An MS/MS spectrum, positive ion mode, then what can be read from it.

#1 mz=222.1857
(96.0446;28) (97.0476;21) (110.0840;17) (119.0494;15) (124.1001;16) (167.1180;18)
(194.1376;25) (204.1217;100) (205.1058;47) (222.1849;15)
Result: Likely formula C14H23NO ([M+H]+, ion C14H24NO+). Much of the strong signal is not assigned to this ion. RT = 12.0 min

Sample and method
Acquired on: Q Exactive
Study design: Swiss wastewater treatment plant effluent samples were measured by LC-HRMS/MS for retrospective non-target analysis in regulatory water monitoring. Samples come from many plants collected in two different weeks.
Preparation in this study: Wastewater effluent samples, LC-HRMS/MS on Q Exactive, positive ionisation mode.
Method: positive mode LC-MS/MS Q Exactive
Material: wastewater effluent
Project: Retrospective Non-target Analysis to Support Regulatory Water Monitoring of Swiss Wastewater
